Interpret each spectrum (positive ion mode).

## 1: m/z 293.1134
	293.1148: 1.000 "C14H17N2O5+ (precursor)"
	247.1451: 0.153
	275.1037: 0.136 "C14H15N2O4+"
	249.1238: 0.129 "C13H17N2O3+"
	231.1130: 0.070 "C13H15N2O2+"
	275.1392: 0.053
	247.1084: 0.052 "C13H15N2O3+"
	176.1072: 0.035 "C11H14NO+"
	229.0993: 0.028
	131.0858: 0.027 "C10H11+"
	275.0705: 0.026
	265.1186: 0.025 "C13H17N2O4+"
	257.0937: 0.024
	206.0806: 0.020 "C11H12NO3+"
	186.0911: 0.020 "C12H12NO+"
	201.0533: 0.019
	276.0879: 0.019
	122.0602: 0.019 "C7H8NO+"
	137.0963: 0.018 "C9H13O+"
	140.0702: 0.018 "C7H10NO2+"
	201.1036: 0.018
	101.0593: 0.018 "C5H9O2+"
Best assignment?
Ion C14H17N2O5+, likely [M+H]+ of C14H16N2O5; structure open. (p = 0.75). Retention 1.2 min.

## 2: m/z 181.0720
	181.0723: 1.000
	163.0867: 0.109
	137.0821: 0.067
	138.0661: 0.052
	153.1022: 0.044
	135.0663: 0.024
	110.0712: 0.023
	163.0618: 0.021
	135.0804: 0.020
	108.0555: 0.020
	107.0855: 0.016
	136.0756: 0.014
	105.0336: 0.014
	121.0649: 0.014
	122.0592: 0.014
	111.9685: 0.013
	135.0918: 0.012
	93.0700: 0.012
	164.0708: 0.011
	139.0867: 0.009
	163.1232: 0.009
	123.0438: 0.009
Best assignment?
Ion C7H9N4O2+, likely [M+H]+ of C7H8N4O2; structure open. Retention 2.1 min.

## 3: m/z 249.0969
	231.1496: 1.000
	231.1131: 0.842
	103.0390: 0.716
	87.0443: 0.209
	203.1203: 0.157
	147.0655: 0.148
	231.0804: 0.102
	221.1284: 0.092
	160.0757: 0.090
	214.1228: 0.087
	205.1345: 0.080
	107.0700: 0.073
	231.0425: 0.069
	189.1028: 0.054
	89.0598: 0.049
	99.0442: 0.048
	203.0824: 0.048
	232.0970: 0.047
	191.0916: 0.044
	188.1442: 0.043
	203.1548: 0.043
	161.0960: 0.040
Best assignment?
Best ion formula, uncertain: C10H17O7+. The call may need more than this one scan. Retention 2.4 min.

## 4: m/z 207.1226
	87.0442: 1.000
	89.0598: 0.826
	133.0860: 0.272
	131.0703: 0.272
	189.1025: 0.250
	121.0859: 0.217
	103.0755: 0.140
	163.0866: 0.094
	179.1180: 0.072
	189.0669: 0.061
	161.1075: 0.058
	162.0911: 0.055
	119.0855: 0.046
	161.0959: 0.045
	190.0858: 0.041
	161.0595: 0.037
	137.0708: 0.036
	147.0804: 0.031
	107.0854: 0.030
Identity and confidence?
Ranked ion formulas (unconfirmed): C9H19O5+ 0.63. If right, neutral C9H18O5, [M+H]+. Assuming C9H19O5+: main product ions: 133.0860 C6H13O3+, 131.0703 C6H11O3+, 121.0859 C5H13O3+, 103.0755 C5H11O2+, 89.0598 C4H9O2+, 87.0442 C4H7O2+. Retention 2.5 min.

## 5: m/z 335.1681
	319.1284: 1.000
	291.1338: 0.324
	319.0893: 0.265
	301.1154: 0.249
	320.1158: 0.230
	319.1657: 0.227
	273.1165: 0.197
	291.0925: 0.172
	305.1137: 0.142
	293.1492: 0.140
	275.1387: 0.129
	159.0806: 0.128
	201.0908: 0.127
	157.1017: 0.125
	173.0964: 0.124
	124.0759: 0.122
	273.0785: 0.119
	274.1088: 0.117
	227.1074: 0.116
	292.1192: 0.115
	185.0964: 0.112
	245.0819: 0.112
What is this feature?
Best ion formula, uncertain: C13H28NaO8+. This ion alone may not settle the call. Much of the strong signal is not assigned to this ion. Retention 2.7 min.

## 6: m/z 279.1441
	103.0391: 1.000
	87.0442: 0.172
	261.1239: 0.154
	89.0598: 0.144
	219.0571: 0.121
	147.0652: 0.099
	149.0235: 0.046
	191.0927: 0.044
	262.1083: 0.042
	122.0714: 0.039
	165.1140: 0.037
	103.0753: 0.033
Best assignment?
Ranked ion formulas (unconfirmed): C12H23O7+ 0.61. If right, neutral C12H22O7, [M+H]+. Assuming C12H23O7+: assigned ions: 149.0235 C8H5O3+, 147.0652 C6H11O4+, 103.0391 C4H7O3+, 89.0598 C4H9O2+, 87.0442 C4H7O2+. Retention 2.9 min.

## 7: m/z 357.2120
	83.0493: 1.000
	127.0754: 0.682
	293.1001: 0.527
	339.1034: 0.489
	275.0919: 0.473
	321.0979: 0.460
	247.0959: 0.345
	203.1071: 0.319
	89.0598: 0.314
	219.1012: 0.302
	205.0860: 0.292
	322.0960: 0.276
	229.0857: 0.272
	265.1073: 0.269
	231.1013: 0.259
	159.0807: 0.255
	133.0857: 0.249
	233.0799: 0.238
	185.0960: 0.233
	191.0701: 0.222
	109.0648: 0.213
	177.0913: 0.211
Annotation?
By mass alone: 133.0857 C6H13O3+, 127.0754 C7H11O2+, 109.0648 C7H9O+, 89.0598 C4H9O2+, 83.0493 C5H7O+. Possible markers: 133.0857 (polyethylene glycol unit), 89.0598 (polyethylene glycol unit). Retention 3.2 min.

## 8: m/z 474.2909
	103.0390: 1.000 "C4H7O3+"
	89.0598: 0.415 "C4H9O2+"
	133.0860: 0.354 "C6H13O3+"
	147.0651: 0.197 "C6H11O4+"
	87.0442: 0.169 "C4H7O2+"
	161.0452: 0.157 "C6H9O5+"
	421.1582: 0.121
	191.0913: 0.112 "C8H15O5+"
	429.2364: 0.103
	375.1467: 0.103
	393.1619: 0.095
	177.1126: 0.088 "C8H17O4+"
	439.1727: 0.083
	439.1200: 0.082
	421.1090: 0.075
	393.1169: 0.073
	131.0703: 0.073 "C6H11O3+"
	403.1396: 0.071
	205.0710: 0.067 "C8H13O6+"
	249.0971: 0.061 "C10H17O7+"
	375.1059: 0.060
	347.1126: 0.060
Best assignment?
Ion C20H44NO11+, likely [M+NH4]+ of C20H40O11; structure open. A better scan would help confirm this. (p = 0.91). Retention 4.0 min.
Chance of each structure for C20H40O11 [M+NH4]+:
CCOC(=O)COCCOCCOCCOCCOCCOCCOCCOCCO (in silico): 0.18
not listed: 0.82

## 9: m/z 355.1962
	117.0547: 1.000 "C5H9O3+"
	89.0598: 0.305 "C4H9O2+"
	291.1231: 0.169
	133.0859: 0.151 "C6H13O3+"
	273.1125: 0.145
	245.1171: 0.117
	319.1186: 0.111
	337.1282: 0.104
	203.1066: 0.087
	231.1015: 0.081
	227.1068: 0.066
	161.0812: 0.063 "C7H13O4+"
	309.1350: 0.063
	189.0910: 0.063 "C12H13O2+"
	301.1068: 0.062
	173.0959: 0.055 "C12H13O+"
	263.1273: 0.055
	229.1225: 0.053
	217.1215: 0.052
	249.1111: 0.052
	161.0963: 0.052 "C11H13O+"
	187.1119: 0.052 "C13H15O+"
What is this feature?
[M+H]+ of C15H30O9; a weak lead is COC(=O)COCCOCCOCCOCCOCCOCCO or something close to it. (p = 0.51). Retention 4.2 min.
Chance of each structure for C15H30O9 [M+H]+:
COC(=O)COCCOCCOCCOCCOCCOCCO: 0.27
not listed: 0.73

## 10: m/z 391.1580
	391.1565: 1.000 "C15H28NaO10+ (precursor)"
	149.0234: 0.511 "C8H5O3+"
	333.1522: 0.313 "C13H26NaO8+"
	373.1288: 0.080
	167.0340: 0.055 "C8H7O4+"
	327.1249: 0.037
	345.1333: 0.034
	299.1294: 0.031
	373.1715: 0.028
	355.1150: 0.026
	239.1071: 0.022
	253.1235: 0.021
	281.1172: 0.021
	309.1134: 0.021
	329.1407: 0.020
	355.1559: 0.019
	267.1382: 0.017
	327.1601: 0.017
	309.1502: 0.017
	211.1122: 0.016
	271.1339: 0.016
	215.1069: 0.016
What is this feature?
Ion C15H28NaO10+, likely [M+Na]+ of C15H28O10; structure open. This ion alone may not settle the call. (p = 0.80). Retention 4.3 min.

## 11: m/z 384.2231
	103.0390: 1.000 "C4H7O3+"
	89.0598: 0.585 "C4H9O2+"
	384.2217: 0.460 "C16H34NO9+ (precursor)"
	87.0442: 0.395 "C4H7O2+"
	133.0859: 0.375 "C6H13O3+"
	349.1291: 0.356
	367.1397: 0.268
	303.1232: 0.190
	131.0704: 0.175 "C6H11O3+"
	321.1342: 0.167
	331.1183: 0.167
	147.0654: 0.138 "C6H11O4+"
	177.1123: 0.123 "C8H17O4+"
	191.0918: 0.109 "C8H15O5+"
	349.1655: 0.108
	285.1129: 0.102
	331.1548: 0.102
	275.1284: 0.094
	257.1167: 0.093
	175.0968: 0.077 "C8H15O4+"
	303.1595: 0.076
	215.1073: 0.070
Annotation?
Ion C16H34NO9+, likely [M+NH4]+ of C16H30O9; structure open. (p = 0.82). Retention 4.4 min.

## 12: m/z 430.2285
	117.0547: 1.000 "C5H9O3+"
	103.0390: 0.448 "C4H7O3+"
	161.0810: 0.101 "C7H13O4+"
	103.0753: 0.075 "C5H11O2+"
	89.0598: 0.064 "C4H9O2+"
	87.0441: 0.049 "C4H7O2+"
	395.1296: 0.049
	147.0652: 0.046 "C6H11O4+"
	133.0860: 0.043 "C6H13O3+"
	349.1279: 0.037
	377.1226: 0.035
What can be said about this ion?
Likely COC(=O)COCCOCCOCCOCCOCCOCCOCC(=O)O (C17H32O11, [M+NH4]+). (p = 0.73). Retention 4.5 min.
Chance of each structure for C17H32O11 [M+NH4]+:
COC(=O)COCCOCCOCCOCCOCCOCCOCC(=O)O: 0.73
not listed: 0.27

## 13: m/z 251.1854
	89.0598: 1.000 "C4H9O2+"
	133.0860: 0.240 "C6H13O3+"
	167.0703: 0.219
	205.1221: 0.152
	233.1165: 0.148
	101.0962: 0.128 "C6H13O+"
	251.1837: 0.111 "C12H27O5+ (precursor)"
	145.1227: 0.086 "C8H17O2+"
	195.1218: 0.083
	159.1169: 0.081
	187.1124: 0.078
	191.1067: 0.078
	145.1014: 0.071
	163.1120: 0.058 "C11H15O+"
	173.0957: 0.057
	177.1269: 0.057
	105.0699: 0.052 "C8H9+"
	107.0854: 0.050 "C8H11+"
	119.0855: 0.049 "C9H11+"
	215.1062: 0.048
	107.0705: 0.048 "C4H11O3+"
	149.0961: 0.046 "C10H13O+"
Which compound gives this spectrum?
[M+H]+ of C12H26O5; a weak lead is Tetraethyleneglycol monobutyl ether, CCCCOCCOCCOCCOCCO or something close to it. (p = 0.56). Retention 5.7 min.
Chance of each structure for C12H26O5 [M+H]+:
Tetraethyleneglycol monobutyl ether, CCCCOCCOCCOCCOCCO: 0.40
not listed: 0.60

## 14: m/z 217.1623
	155.1431: 1.000 "C10H19O+"
	217.1621: 0.814 "C12H25OS+ (precursor)"
	127.1118: 0.565 "C8H15O+"
	109.1012: 0.203 "C8H13+"
	95.0856: 0.142 "C7H11+"
	81.0701: 0.124 "C6H9+"
	185.1369: 0.080 "C11H21S+"
	83.0857: 0.062 "C6H11+"
	171.1171: 0.047
Identity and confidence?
Best ion formula, uncertain: C12H25OS+. (p = 0.53). Retention 6.5 min.

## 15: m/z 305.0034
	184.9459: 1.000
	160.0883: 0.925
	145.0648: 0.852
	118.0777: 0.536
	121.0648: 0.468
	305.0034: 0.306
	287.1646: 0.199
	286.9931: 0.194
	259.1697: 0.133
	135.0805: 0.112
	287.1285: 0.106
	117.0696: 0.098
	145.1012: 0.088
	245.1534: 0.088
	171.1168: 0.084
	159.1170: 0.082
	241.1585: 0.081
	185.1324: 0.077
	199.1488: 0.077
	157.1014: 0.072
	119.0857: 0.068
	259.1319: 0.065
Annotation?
Losses from the precursor: H2O to 286.9931. Retention 7.3 min.

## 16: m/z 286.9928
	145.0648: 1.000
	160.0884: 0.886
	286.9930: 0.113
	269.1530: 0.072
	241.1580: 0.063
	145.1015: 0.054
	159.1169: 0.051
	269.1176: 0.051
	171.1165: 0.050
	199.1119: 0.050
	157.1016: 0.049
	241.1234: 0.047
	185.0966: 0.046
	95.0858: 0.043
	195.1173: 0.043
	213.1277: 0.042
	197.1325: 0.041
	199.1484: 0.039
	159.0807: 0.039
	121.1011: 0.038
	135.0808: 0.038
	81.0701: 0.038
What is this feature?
No confident match or formula. Retention 7.3 min.

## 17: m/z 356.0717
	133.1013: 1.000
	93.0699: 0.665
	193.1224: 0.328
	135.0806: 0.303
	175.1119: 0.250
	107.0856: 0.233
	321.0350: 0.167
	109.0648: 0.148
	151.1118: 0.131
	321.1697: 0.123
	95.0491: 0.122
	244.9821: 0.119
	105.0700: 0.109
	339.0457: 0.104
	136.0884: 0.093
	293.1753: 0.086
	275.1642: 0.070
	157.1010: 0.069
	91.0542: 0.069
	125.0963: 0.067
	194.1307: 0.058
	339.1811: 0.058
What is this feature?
Losses from the precursor: NH3 to 339.0457, H2O + NH3 to 321.0350. By mass alone: 151.1118 C10H15O+, 135.0806 C9H11O+, 133.1013 C10H13+, 125.0963 C8H13O+, 109.0648 C7H9O+, 107.0856 C8H11+, 105.0700 C8H9+, 95.0491 C6H7O+, 93.0699 C7H9+, 91.0542 C7H7+. Ranked ion formulas (unconfirmed): C16H19ClNO4S+ 0.33. Retention 7.4 min.

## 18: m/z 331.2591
	198.1854: 1.000 "C12H24NO+"
	313.1801: 0.100
	331.2617: 0.057 "C17H35N2O4+ (precursor)"
	313.1430: 0.045
	285.1855: 0.045
	212.2015: 0.036
	285.1495: 0.035
	267.1733: 0.034
Annotation?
Ion C17H35N2O4+, likely [M+H]+ of C17H34N2O4; structure open. (p = 0.72). Retention 7.7 min.
Chance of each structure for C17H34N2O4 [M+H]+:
CCCCCCCCCC(=O)NCCN(CCO)CCC(=O)O: 0.27
not listed: 0.73

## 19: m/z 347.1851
	347.1844: 1.000 "C20H27O5+ (precursor)"
	329.1740: 0.342
	283.1695: 0.234 "C19H23O2+"
	301.1799: 0.214 "C19H25O3+"
	291.1229: 0.176 "C16H19O5+"
	311.1639: 0.145 "C20H23O3+"
	107.0857: 0.119 "C8H11+"
	171.1169: 0.116 "C13H15+"
	159.1172: 0.114 "C12H15+"
	145.1013: 0.106 "C11H13+"
	119.0858: 0.105 "C9H11+"
	95.0857: 0.103 "C7H11+"
	287.1646: 0.099 "C18H23O3+"
	187.1116: 0.096 "C13H15O+"
	185.1326: 0.095 "C14H17+"
	109.1011: 0.094 "C8H13+"
	269.1539: 0.094 "C18H21O2+"
	255.1743: 0.091 "C18H23O+"
	199.1120: 0.089 "C14H15O+"
	175.1119: 0.088 "C12H15O+"
	241.1592: 0.085 "C17H21O+"
	135.0805: 0.085 "C9H11O+"
Which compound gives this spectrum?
The ion is C20H27O5+. (p = 1.00). Retention 8.1 min.

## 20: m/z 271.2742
	240.2323: 1.000 "C15H30NO+"
	271.2745: 0.286 "C16H35N2O+ (precursor)"
	254.2480: 0.132 "C16H32NO+"
	183.1745: 0.031
What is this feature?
[M+H]+ of C16H34N2O; a weak lead is N-[3-(methylamino)propyl]dodecanamide, CCCCCCCCCCCC(=O)NCCCNC or something close to it. (p = 0.67). Retention 8.6 min.
Chance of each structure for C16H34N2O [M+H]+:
N-[3-(methylamino)propyl]dodecanamide, CCCCCCCCCCCC(=O)NCCCNC: 0.67
not listed: 0.33

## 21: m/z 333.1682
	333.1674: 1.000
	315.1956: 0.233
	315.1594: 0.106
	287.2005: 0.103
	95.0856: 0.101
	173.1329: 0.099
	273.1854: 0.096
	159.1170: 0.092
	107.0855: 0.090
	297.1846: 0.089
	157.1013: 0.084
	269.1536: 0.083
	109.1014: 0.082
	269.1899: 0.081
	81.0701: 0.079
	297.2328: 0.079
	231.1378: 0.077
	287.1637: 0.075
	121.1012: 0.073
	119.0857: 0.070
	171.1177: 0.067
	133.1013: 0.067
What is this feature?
Losses from the precursor: CH2O2 to 287.1637. By mass alone: 173.1329 C13H17+, 159.1170 C12H15+, 157.1013 C12H13+, 133.1013 C10H13+, 121.1012 C9H13+, 119.0857 C9H11+, 109.1014 C8H13+, 107.0855 C8H11+, 95.0856 C7H11+, 81.0701 C6H9+. Retention 8.7 min.

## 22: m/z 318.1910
	113.0598: 1.000 "C6H9O2+"
	114.0631: 0.510
	115.0642: 0.337
	91.0543: 0.058 "C7H7+"
What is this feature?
Ion C15H28NO6+, likely [M+NH4]+ of C15H24O6; structure open. A better scan would help confirm this. (p = 0.91). Retention 9.3 min.
Chance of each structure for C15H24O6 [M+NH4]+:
2-[2-(2-prop-2-enoyloxypropoxy)propoxy]propyl prop-2-enoate, C=CC(=O)OCC(C)OCC(C)OCC(C)OC(=O)C=C: 0.14
C=C(C)C(=O)OCCOCCCOCCOC(=O)C(=C)C: 0.10
3-[3-(3-prop-2-enoyloxypropoxy)propoxy]propyl prop-2-enoate, C=CC(=O)OCCCOCCCOCCCOC(=O)C=C: 0.05
C=CC(=O)OC(C)COCC(C)OCC(C)OC(=O)C=C: 0.04
not listed: 0.67

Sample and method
Source given for the study: environmental samples
Acquired on: Q Exactive
Study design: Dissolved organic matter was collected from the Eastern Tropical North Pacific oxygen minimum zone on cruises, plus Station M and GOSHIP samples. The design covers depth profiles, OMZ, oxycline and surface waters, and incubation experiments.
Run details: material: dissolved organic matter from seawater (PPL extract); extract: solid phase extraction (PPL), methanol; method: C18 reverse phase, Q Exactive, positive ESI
Title: Lab ETNP 2017 and 2018
